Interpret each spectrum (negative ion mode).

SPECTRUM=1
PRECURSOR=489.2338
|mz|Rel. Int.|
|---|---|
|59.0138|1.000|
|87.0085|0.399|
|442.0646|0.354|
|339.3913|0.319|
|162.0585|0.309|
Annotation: Best ion formula, uncertain: C23H37O11-. Another ion of the same compound would help confirm this. The spectrum may be mixed. tR 1.7 min. Collision energy 30.

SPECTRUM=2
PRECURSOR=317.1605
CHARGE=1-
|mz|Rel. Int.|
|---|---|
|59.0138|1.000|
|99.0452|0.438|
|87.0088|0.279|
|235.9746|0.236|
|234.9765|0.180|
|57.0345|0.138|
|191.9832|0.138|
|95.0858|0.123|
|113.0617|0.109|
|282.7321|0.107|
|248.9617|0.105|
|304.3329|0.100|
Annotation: Best ion formula, uncertain: C15H25O7-. tR 1.7 min. Collision energy 30.

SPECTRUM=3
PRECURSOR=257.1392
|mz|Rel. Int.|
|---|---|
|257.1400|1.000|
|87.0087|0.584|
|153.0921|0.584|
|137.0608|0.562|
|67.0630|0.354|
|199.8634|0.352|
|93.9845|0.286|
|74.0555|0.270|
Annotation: Ion formula C13H21O5-; adduct and structure open. This scan alone may not settle the call. The spectrum may be mixed. tR 1.7 min. Collision energy 30.

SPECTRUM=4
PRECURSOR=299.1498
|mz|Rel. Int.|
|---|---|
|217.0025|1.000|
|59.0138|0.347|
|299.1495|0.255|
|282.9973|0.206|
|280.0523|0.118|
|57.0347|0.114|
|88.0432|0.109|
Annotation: Best ion formula, uncertain: C15H23O6-. Another ion of the same compound would help confirm this. The spectrum may be mixed. tR 1.7 min. Collision energy 30.

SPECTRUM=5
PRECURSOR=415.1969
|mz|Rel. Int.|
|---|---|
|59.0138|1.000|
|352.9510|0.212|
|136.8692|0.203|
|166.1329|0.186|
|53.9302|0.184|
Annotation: Ion formula C20H31O9-; adduct and structure open. This scan alone may not settle the call. The spectrum may be mixed. tR 1.7 min. Collision energy 30.

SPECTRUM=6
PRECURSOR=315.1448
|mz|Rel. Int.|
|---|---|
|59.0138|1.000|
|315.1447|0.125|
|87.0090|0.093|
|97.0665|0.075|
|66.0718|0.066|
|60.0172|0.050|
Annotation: Best ion formula, uncertain: C15H23O7-. The spectrum may be mixed. tR 1.7 min. Collision energy 30.

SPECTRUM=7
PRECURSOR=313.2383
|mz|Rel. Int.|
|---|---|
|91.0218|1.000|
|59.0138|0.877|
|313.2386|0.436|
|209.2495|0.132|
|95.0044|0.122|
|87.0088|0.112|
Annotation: Ion formula C18H33O4-; adduct and structure open. This scan alone may not settle the call. The spectrum may be mixed. tR 1.7 min. Collision energy 30.

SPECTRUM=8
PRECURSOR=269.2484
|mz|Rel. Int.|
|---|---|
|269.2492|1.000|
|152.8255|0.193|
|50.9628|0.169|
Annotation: Best ion formula, uncertain: C17H33O2-. This scan alone may not settle the call. The spectrum may be mixed. tR 1.7 min. Collision energy 30.

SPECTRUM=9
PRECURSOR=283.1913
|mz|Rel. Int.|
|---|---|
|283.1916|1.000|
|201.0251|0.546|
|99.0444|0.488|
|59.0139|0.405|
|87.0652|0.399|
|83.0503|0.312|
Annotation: Best ion formula, uncertain: C16H27O4-. The spectrum may be mixed. tR 1.7 min. Collision energy 30.

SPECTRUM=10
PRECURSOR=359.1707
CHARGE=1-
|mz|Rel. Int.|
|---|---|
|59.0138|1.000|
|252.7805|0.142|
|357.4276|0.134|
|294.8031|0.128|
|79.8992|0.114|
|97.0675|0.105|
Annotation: Best ion formula, uncertain: C17H27O8-. tR 1.7 min. Collision energy 30.

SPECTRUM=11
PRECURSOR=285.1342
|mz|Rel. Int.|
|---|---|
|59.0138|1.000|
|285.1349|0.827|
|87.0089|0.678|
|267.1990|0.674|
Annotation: Best ion formula, uncertain: C14H21O6-. The spectrum may be mixed. tR 1.7 min. Collision energy 30.

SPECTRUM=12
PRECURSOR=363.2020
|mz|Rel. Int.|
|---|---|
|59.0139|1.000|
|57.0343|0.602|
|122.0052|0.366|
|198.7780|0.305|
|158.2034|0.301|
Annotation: Best ion formula, uncertain: C17H31O8-. The spectrum may be mixed. tR 1.7 min. Collision energy 30.

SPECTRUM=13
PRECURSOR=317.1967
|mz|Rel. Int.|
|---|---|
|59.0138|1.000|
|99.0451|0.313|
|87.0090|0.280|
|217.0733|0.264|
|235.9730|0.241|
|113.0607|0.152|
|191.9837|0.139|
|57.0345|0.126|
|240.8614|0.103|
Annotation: Best ion formula, uncertain: C16H29O6-. The spectrum may be mixed. tR 1.7 min. Collision energy 30.

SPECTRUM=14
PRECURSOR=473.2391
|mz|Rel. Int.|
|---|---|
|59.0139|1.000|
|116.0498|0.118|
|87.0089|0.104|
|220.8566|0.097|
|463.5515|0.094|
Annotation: Best ion formula, uncertain: C23H37O10-. Another ion of the same compound would help confirm this. The spectrum may be mixed. tR 1.7 min. Collision energy 30.

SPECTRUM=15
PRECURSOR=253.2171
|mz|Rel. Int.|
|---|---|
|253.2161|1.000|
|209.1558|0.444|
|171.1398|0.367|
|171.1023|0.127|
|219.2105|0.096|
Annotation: Best ion formula, uncertain: C16H29O2-. The spectrum may be mixed. tR 1.7 min. Collision energy 30.

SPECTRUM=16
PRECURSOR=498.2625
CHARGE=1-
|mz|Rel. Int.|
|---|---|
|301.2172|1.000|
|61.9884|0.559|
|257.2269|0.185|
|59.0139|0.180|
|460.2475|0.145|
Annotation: Ion formula C25H41NO7P-; adduct and structure open. Likely class: Glycerophospholipids. This scan alone may not settle the call. tR 1.7 min. Collision energy 30.

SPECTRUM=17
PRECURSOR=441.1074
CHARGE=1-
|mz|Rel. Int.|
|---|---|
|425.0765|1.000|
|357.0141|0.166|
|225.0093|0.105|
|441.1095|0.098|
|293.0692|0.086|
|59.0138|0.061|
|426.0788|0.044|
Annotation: Ranked ion formulas (unconfirmed): C17H21N4O8S-, score 0.17. tR 1.7 min. Collision energy 30.

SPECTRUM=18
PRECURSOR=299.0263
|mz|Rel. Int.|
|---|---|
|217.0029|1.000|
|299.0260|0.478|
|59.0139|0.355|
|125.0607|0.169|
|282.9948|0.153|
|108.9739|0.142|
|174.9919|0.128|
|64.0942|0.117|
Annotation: No annotation. The spectrum may be mixed. tR 1.7 min. Collision energy 30.

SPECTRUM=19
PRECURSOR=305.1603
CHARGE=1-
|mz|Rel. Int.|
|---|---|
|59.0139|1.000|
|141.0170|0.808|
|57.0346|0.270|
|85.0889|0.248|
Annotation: Best ion formula, uncertain: C14H25O7-. This scan alone may not settle the call. The spectrum may be mixed. tR 1.7 min. Collision energy 30.

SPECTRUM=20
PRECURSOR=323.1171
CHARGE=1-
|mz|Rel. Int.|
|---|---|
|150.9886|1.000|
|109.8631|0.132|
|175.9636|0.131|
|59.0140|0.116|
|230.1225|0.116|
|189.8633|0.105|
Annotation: Ranked ion formulas (unconfirmed): C13H23O7S-, score 0.19. tR 1.7 min. Collision energy 30.

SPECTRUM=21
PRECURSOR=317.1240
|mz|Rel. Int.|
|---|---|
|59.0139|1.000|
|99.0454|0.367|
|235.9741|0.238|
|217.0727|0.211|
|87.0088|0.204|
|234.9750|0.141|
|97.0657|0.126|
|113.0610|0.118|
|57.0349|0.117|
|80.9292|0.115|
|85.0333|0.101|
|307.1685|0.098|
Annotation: Ion formula C14H21O8-; adduct and structure open. This scan alone may not settle the call. The spectrum may be mixed. tR 1.7 min. Collision energy 30.

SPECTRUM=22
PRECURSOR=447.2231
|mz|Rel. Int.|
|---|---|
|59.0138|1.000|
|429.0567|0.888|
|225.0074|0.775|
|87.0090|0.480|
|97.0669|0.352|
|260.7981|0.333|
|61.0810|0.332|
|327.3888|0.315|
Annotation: Best ion formula, uncertain: C21H35O10-. Much of the strong signal is not assigned to this ion. The spectrum may be mixed. tR 1.7 min. Collision energy 30.

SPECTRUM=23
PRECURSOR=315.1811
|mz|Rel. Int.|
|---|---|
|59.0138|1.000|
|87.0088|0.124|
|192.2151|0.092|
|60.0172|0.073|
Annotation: Best ion formula, uncertain: C16H27O6-. The spectrum may be mixed. tR 1.7 min. Collision energy 30.

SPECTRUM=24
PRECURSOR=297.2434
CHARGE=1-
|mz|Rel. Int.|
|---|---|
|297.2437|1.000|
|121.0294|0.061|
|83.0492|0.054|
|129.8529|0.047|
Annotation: Best ion formula, uncertain: C18H33O3-. This scan alone may not settle the call. tR 1.7 min. Collision energy 30.

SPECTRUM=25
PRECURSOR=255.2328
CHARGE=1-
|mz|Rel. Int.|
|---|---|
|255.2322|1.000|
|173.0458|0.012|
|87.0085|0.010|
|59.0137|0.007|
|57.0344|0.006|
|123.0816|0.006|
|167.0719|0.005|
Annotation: C16H31O2-; most likely C16H32O2 as [M-H]-. No structure assigned. tR 1.7 min. Collision energy 30.

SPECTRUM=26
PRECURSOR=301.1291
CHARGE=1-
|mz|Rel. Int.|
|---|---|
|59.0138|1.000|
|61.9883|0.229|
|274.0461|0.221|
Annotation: Best ion formula, uncertain: C14H21O7-. This scan alone may not settle the call. The spectrum may be mixed. tR 1.7 min. Collision energy 30.

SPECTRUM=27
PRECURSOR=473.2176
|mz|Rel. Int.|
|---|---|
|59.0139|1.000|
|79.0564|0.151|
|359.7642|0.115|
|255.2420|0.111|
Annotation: Best ion formula, uncertain: C26H33O8-. The spectrum may be mixed. tR 1.7 min. Collision energy 30.

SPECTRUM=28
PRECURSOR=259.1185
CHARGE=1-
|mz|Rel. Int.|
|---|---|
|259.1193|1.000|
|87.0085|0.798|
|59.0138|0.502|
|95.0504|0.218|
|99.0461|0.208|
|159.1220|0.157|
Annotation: C12H19O6-; most likely C12H20O6 as [M-H]-. No structure assigned. tR 1.7 min. Collision energy 30.
Chance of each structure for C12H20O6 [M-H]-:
0.18 8-[(2S,4S)-2,4-dihydroxy-3-oxooxolan-2-yl]octanoic acid, O=C(O)CCCCCCCC1(O)OCC(O)C1=O
0.03 2-heptan-3-yl-1,3-dioxolane-4,5-dicarboxylic acid, CCCCC(CC)C1OC(C(=O)O)C(C(=O)O)O1
0.79 something else

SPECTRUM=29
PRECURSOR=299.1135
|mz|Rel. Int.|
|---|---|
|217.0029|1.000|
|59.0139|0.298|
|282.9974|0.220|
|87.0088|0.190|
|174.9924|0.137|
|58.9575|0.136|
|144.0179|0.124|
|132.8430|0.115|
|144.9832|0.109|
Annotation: Ion formula C14H19O7-; adduct and structure open. Another ion of the same compound would help confirm this. The spectrum may be mixed. tR 1.7 min. Collision energy 30.

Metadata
Organism: Caenorhabditis elegans
MS platform: Thermo Orbitrap ID-X Tribrid
Preparation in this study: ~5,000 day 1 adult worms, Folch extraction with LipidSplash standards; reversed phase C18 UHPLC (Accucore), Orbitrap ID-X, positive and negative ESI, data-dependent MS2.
Sample metadata: medium: NGM plates with OP50, 51 mM NaCl; method: negative mode lipidomics, C18; genotype: osm-8(dr170) mutant; material: whole worms (day 1 adults); time: day 1 adult
Title: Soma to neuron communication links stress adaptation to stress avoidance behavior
